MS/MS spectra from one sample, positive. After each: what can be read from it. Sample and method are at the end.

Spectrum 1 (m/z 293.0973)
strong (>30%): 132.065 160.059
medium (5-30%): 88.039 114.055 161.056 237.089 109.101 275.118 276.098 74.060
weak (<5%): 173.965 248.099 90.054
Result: Tentatively EDTA, O=C(O)CN(CCN(CC(=O)O)CC(=O)O)CC(=O)O (C10H16N2O8, [M+H]+). (p = 0.59). Retention time: 61.7 min.
Peak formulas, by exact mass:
m/z 74.060 C3H8NO+
m/z 88.039 C3H6NO2+
m/z 109.101 C8H13+
m/z 114.055 C5H8NO2+
m/z 132.065 C5H10NO3+
m/z 160.059 C6H10NO4+
m/z 161.056 C5H9N2O4+
Ranked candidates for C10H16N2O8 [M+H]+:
0.59 EDTA, O=C(O)CN(CCN(CC(=O)O)CC(=O)O)CC(=O)O
0.41 not listed

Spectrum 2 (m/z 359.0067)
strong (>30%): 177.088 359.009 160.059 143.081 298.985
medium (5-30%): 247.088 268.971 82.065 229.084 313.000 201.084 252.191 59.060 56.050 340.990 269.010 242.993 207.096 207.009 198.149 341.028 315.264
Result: Losses from the precursor: C2H4O2 to 298.985. By mass alone: 82.065 C5H8N+, 59.060 C2H7N2+, 56.050 C3H6N+. No formula scored well. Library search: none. Retention time: 60.5 min.

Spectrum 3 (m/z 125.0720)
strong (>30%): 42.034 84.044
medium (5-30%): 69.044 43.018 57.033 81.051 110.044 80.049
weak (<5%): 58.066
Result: By mass alone: 84.044 C4H6NO+, 69.044 C3H5N2+, 57.033 C3H5O+, 43.018 C2H3O+, 42.034 C2H4N+. No formula scored well. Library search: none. Retention time: 63.8 min.

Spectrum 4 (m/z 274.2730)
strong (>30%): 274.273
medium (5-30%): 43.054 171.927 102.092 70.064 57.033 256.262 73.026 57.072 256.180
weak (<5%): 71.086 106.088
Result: C16H36NO2+; most likely C16H35NO2 as [M+H]+. No structure assigned. (p = 0.86). Retention time: 92.8 min.
Peak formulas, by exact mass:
m/z 43.054 C3H7+
m/z 57.033 C3H5O+
m/z 70.064 C4H8N+
m/z 71.086 C5H11+
m/z 102.092 C5H12NO+
m/z 256.262 C16H34NO+ (loss of H2O)
m/z 274.273 precursor
Ranked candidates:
0.35 Lauryldiethanolamine, CCCCCCCCCCCCN(CCO)CCO as [M+H]+
0.10 Palmitic acid, CCCCCCCCCCCCCCCC(=O)O as [M+NH4]+
0.04 Ethyl myristate, CCCCCCCCCCCCCC(=O)OCC as [M+NH4]+
0.51 not listed

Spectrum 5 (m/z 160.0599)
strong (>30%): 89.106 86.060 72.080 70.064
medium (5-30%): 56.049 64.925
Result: C6H10NO4+; most likely C6H9NO4 as [M+H]+. No structure assigned. (p = 0.74). Retention time: 63.2 min.
Peak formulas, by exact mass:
m/z 56.049 C3H6N+
m/z 70.064 C4H8N+ (loss of C2H2O4)
m/z 72.080 C4H10N+ (loss of C2O4)
m/z 86.060 C4H8NO+ (loss of C2H2O3)
Ranked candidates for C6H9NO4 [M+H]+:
0.12 6,8-dioxa-3-azabicyclo[3.2.1]octane-7-carboxylic acid, O=C(O)C1OC2CNCC1O2
0.88 not listed

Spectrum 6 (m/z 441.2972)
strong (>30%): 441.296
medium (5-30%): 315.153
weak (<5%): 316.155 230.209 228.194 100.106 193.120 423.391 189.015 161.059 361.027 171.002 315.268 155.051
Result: C26H42NaO4+; most likely C26H42O4 as [M+Na]+. No structure assigned. Retention time: 102.2 min.

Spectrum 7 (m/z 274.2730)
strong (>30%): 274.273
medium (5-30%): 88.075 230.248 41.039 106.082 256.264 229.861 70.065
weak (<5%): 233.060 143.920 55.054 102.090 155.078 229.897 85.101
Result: [M+H]+ of C16H35NO2; a weak lead is Lauryldiethanolamine, CCCCCCCCCCCCN(CCO)CCO or something close to it. (p = 0.60). Retention time: 78.9 min.
Peak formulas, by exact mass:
m/z 41.039 C3H5+
m/z 55.054 C4H7+
m/z 70.065 C4H8N+
m/z 85.101 C6H13+
m/z 88.075 C4H10NO+
m/z 102.090 C5H12NO+
m/z 230.248 C14H32NO+ (loss of C2H4O)
m/z 256.264 C16H34NO+ (loss of H2O)
m/z 274.273 precursor
Ranked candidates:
0.39 Lauryldiethanolamine, CCCCCCCCCCCCN(CCO)CCO as [M+H]+
0.20 Palmitic acid, CCCCCCCCCCCCCCCC(=O)O as [M+NH4]+
0.41 not listed

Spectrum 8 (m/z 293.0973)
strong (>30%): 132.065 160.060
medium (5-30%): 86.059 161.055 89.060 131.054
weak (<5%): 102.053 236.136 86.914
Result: Likely EDTA, O=C(O)CN(CCN(CC(=O)O)CC(=O)O)CC(=O)O (C10H16N2O8, [M+H]+). This scan alone may not settle the call. (p = 0.88). Retention time: 61.2 min.
Peak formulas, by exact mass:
m/z 86.059 C4H8NO+
m/z 89.060 C4H9O2+
m/z 132.065 C5H10NO3+
m/z 160.060 C6H10NO4+ from *CCN(CC(=O)O)CC(=O)O
m/z 161.055 C5H9N2O4+
Ranked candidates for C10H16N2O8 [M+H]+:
0.88 EDTA, O=C(O)CN(CCN(CC(=O)O)CC(=O)O)CC(=O)O
0.12 not listed

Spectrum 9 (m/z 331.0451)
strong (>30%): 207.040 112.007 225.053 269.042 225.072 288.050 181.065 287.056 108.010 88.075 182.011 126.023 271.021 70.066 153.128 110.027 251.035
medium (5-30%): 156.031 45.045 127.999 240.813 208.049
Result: Losses from the precursor: CO2 to 287.056. By mass alone: 88.075 C4H10NO+, 70.066 C4H8N+. No formula scored well. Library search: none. Retention time: 61.1 min.

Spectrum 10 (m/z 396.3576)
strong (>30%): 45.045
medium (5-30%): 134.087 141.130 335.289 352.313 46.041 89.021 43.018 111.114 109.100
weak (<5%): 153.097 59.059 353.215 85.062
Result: By mass alone: 43.018 C2H3O+. Tentative formulas, best first: C23H46N3O2+ (38% of fragment height). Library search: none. Retention time: 102.0 min.

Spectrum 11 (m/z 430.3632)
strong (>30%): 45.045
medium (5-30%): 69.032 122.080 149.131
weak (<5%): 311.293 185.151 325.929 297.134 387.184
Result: By mass alone: 122.080 C4H12NO3+. Tentative formulas, best first: C23H48N3O4+ (65% of fragment height). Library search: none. Retention time: 74.9 min.

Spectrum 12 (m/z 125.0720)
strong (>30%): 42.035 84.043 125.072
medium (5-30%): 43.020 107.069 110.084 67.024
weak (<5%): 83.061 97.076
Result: By mass alone: 42.035 C2H4N+. No formula scored well. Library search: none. Retention time: 66.0 min.

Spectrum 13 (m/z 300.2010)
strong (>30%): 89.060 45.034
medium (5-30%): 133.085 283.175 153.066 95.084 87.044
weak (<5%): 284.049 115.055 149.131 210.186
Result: Likely Hexaethylene glycol, OCCOCCOCCOCCOCCOCCO (C12H26O7, [M+NH4]+). (p = 0.90). Retention time: 104.0 min.
Peak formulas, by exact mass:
m/z 45.034 C2H5O+
m/z 87.044 C4H7O2+
m/z 89.060 C4H9O2+ from *CCOCCO
m/z 115.055 C9H7+
m/z 133.085 C6H13O3+ from *CCOCCOCCO
m/z 283.175 C12H27O7+ (loss of NH3)
Ranked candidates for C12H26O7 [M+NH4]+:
0.90 Hexaethylene glycol, OCCOCCOCCOCCOCCOCCO
0.10 not listed

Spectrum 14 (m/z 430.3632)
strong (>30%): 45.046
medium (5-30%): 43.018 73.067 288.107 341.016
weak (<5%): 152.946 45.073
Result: By mass alone: 43.018 C2H3O+. Tentative formulas, best first: C23H48N3O4+ (50% of fragment height). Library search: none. Retention time: 87.2 min.

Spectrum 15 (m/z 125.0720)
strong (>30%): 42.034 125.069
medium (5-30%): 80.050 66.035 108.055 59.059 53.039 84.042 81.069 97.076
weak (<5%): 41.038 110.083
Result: C6H9N2O+; most likely C6H8N2O as [M+H]+. No structure assigned. (p = 0.80). Retention time: 60.2 min.
Peak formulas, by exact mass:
m/z 41.038 C3H5+ (loss of C3H4N2O)
m/z 42.034 C2H4N+ (loss of C4H5NO)
m/z 53.039 C4H5+ (loss of C2H4N2O)
m/z 59.059 C2H7N2+ (loss of C4H2O)
m/z 66.035 C4H4N+ (loss of C2H5NO)
m/z 80.050 C5H6N+ (loss of CH3NO)
m/z 97.076 C5H9N2+ (loss of CO)
m/z 125.069 precursor

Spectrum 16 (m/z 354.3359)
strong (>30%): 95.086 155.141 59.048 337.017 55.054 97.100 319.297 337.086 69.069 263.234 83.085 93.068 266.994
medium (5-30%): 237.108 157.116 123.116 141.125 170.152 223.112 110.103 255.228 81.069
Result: Tentative composition C22H44NO2+. Some main peaks are unassigned, so the spectrum may be mixed. Retention time: 104.0 min.

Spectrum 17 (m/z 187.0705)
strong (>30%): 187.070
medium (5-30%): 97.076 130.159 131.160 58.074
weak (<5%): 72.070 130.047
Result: The ion is C7H11N2O4+. This scan alone may not settle the call. Retention time: 60.2 min.

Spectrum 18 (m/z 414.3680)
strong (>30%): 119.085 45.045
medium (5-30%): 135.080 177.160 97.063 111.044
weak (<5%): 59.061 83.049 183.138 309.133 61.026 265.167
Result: Tentative formulas, best first: C23H48N3O3+ (82% of fragment height). The first would be C23H47N3O3 as [M+H]+. Assuming C23H48N3O3+: peaks explained: 177.160 C8H21N2O2+, 135.080 C9H11O+, 119.085 C9H11+, 111.044 C6H7O2+, 59.061 C2H7N2+. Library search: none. Retention time: 104.1 min.

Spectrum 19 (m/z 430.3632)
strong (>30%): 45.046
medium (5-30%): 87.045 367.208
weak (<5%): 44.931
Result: By mass alone: 87.045 C4H7O2+. Tentative formulas, best first: C23H48N3O4+ (64% of fragment height). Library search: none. Retention time: 91.5 min.

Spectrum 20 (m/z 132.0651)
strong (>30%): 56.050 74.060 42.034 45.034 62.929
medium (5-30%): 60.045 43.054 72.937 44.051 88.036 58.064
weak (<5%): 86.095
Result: C5H10NO3+; most likely C5H9NO3 as [M+H]+. No structure assigned. (p = 0.90). Retention time: 62.2 min.
Peak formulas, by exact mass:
m/z 42.034 C2H4N+ (loss of C3H6O3)
m/z 43.054 C3H7+ (loss of C2H3NO3)
m/z 45.034 C2H5O+ (loss of C3H5NO2)
m/z 56.050 C3H6N+ (loss of C2H4O3)
m/z 58.064 C3H8N+ (loss of C2H2O3)
m/z 60.045 C2H6NO+ (loss of C3H4O2)
m/z 74.060 C3H8NO+ (loss of C2H2O2)
Ranked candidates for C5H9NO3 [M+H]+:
0.06 3-(2-hydroxyethyl)-1,3-oxazolidin-5-one, O=C1CN(CCO)CO1
0.06 2-(1,3-oxazolidin-3-yl)acetic acid, O=C(O)CN1CCOC1
0.88 not listed

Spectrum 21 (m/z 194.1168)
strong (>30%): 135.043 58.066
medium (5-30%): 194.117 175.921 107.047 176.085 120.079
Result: Tentatively (4-carboxyphenyl)methyl-trimethylazanium, C[N+](C)(C)Cc1ccc(C(=O)O)cc1 (C11H16NO2, [M]+). (p = 0.57). Retention time: 78.7 min.
Peak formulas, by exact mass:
m/z 58.066 C3H8N+
m/z 135.043 C8H7O2+ (loss of C3H9N)
m/z 194.117 precursor
Ranked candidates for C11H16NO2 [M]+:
0.57 (4-carboxyphenyl)methyl-trimethylazanium, C[N+](C)(C)Cc1ccc(C(=O)O)cc1
0.06 (3-carboxyphenyl)methyl-trimethylazanium, C[N+](C)(C)Cc1cccc(C(=O)O)c1
0.37 not listed

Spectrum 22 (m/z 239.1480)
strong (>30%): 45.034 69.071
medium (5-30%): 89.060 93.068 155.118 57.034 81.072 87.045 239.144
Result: Likely pentaethylene glycol, OCCOCCOCCOCCOCCO (C10H22O6, [M+H]+). (p = 0.74). Retention time: 80.9 min.
Peak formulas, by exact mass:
m/z 45.034 C2H5O+
m/z 57.034 C3H5O+
m/z 69.071 C5H9+
m/z 87.045 C4H7O2+
m/z 89.060 C4H9O2+ from *CCOCCO
m/z 93.068 C7H9+
Ranked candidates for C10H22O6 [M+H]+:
0.74 pentaethylene glycol, OCCOCCOCCOCCOCCO
0.26 not listed

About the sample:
Organism: Homo sapiens
Instrument: 6545 Q-TOF LC/MS
Study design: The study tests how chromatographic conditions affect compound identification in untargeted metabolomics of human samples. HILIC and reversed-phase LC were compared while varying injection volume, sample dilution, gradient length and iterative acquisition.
This injection: dose: 5 uL injection
Project: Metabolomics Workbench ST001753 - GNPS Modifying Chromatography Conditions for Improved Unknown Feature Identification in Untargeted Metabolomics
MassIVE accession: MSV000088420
